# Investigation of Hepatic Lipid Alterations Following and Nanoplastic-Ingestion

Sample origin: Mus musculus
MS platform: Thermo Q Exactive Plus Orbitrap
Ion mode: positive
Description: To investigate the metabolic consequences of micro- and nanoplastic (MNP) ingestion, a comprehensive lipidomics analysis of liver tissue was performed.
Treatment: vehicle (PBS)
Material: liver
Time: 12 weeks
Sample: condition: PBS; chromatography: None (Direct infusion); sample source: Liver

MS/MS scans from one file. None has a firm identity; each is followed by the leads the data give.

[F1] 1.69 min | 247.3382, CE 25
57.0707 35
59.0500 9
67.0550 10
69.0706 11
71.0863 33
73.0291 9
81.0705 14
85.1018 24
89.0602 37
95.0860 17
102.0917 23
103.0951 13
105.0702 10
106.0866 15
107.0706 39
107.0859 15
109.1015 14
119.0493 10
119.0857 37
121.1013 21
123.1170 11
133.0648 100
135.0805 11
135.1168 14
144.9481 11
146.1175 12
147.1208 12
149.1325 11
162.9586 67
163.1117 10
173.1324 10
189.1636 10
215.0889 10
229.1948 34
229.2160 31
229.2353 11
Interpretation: No confident match or formula.

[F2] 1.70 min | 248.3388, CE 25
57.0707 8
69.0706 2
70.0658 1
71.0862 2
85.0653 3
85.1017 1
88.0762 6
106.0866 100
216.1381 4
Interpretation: Not annotated.

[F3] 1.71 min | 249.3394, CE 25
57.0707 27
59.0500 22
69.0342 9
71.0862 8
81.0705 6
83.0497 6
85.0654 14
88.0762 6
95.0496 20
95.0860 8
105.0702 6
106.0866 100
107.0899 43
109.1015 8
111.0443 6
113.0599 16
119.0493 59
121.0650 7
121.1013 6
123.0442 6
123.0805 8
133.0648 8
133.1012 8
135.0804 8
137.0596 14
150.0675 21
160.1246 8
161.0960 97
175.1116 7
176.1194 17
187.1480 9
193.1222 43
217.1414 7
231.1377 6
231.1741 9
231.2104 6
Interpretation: No annotation.

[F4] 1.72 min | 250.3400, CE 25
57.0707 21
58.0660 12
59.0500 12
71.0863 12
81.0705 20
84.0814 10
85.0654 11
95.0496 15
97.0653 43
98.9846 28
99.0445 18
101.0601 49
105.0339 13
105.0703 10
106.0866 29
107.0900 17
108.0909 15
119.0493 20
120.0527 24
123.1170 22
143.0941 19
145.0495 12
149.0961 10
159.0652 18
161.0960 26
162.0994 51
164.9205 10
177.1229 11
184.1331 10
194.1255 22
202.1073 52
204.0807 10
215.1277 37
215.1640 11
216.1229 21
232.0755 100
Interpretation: Unassigned.

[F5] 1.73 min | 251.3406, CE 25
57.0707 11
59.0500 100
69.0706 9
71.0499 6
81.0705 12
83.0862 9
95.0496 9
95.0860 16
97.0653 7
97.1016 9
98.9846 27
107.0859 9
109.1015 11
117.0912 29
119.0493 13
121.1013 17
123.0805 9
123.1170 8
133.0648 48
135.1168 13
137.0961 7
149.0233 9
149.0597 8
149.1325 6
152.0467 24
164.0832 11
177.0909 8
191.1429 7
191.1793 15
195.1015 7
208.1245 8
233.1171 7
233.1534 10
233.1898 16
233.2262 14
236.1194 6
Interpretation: Unknown.

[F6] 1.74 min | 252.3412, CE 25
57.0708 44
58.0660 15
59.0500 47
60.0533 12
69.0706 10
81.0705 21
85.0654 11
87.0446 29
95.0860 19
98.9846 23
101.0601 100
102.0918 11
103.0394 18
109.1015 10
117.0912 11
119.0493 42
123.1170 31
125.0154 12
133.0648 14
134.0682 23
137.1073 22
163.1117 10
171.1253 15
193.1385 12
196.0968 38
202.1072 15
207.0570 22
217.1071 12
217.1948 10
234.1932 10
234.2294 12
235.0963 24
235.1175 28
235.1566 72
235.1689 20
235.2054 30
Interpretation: No annotation.

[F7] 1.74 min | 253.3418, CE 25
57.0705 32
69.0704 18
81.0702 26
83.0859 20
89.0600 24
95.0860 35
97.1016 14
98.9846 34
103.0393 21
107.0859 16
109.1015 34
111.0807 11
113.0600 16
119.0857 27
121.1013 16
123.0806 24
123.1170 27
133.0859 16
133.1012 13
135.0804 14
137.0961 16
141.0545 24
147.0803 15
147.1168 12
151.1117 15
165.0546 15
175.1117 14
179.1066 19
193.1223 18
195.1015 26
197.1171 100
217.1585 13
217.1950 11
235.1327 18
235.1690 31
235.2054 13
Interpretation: No confident match or formula.

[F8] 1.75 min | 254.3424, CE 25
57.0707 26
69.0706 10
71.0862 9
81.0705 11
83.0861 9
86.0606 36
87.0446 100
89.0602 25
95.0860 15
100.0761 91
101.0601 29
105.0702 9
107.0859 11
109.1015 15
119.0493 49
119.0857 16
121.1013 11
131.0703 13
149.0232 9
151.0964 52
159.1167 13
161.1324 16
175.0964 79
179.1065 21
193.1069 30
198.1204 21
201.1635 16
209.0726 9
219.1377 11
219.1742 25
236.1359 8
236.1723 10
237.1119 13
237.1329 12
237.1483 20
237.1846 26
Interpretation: No annotation.

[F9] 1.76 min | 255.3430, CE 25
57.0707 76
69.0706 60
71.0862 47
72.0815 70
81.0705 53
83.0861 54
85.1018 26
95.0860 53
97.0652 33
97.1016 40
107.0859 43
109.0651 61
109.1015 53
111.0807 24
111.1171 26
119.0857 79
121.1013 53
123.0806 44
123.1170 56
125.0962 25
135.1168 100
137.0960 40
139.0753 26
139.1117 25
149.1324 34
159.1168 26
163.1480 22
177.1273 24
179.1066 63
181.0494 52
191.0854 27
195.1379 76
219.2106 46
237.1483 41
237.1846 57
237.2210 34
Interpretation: Unassigned.

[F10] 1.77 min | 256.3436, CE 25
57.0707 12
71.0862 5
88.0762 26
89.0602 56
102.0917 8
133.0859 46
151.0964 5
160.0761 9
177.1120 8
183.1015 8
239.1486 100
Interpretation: Unknown.

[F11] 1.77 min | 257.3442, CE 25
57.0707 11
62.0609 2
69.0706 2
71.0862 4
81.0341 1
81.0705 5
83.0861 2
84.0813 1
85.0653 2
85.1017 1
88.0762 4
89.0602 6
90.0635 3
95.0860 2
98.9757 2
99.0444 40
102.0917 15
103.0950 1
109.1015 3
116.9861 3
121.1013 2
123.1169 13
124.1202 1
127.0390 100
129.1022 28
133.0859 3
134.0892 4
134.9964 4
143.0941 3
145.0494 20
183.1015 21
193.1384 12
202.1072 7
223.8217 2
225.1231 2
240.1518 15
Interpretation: By mass alone: 57.0707 C4H9+.

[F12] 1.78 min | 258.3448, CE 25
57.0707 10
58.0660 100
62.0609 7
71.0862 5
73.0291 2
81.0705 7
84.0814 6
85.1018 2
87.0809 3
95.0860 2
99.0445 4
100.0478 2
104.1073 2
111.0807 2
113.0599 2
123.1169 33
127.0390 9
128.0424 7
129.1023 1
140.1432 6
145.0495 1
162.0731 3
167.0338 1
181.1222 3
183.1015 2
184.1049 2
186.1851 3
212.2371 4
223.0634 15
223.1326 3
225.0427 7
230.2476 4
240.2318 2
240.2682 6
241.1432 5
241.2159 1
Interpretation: By mass alone: 58.0660 C3H8N+, 57.0707 C4H9+.

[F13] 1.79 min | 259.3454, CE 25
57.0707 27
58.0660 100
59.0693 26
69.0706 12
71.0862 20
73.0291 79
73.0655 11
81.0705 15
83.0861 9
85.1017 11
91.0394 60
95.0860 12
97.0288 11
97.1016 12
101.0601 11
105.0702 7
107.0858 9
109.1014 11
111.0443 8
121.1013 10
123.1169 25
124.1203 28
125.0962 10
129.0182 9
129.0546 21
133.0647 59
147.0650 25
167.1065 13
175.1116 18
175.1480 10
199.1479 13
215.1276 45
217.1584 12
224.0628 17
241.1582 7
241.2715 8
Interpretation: By mass alone: 58.0660 C3H8N+, 57.0707 C4H9+.

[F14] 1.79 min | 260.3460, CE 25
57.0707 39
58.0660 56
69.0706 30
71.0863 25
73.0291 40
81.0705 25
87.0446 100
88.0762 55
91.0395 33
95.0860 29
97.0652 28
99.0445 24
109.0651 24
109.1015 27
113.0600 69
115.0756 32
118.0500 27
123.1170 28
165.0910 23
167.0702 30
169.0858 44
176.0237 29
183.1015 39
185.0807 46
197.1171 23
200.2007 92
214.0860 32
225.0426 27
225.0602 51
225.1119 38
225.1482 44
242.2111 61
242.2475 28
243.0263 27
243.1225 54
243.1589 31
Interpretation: By mass alone: 58.0660 C3H8N+, 57.0707 C4H9+.

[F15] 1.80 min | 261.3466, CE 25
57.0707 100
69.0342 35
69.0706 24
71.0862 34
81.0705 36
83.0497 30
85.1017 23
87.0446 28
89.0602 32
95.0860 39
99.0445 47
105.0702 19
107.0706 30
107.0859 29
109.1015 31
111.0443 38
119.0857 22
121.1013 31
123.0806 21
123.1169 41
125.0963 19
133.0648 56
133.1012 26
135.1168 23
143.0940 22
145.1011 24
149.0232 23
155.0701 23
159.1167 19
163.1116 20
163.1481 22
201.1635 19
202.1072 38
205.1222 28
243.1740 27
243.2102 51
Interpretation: By mass alone: 57.0707 C4H9+.

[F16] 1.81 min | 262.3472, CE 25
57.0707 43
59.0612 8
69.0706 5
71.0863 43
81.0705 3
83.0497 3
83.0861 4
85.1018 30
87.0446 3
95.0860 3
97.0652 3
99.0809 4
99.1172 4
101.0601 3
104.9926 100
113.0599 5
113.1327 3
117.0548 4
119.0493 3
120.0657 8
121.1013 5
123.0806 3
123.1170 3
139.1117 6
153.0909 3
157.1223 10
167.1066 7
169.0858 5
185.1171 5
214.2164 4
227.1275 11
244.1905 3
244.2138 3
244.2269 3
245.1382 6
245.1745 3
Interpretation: By mass alone: 59.0612 C2H7N2+, 57.0707 C4H9+.
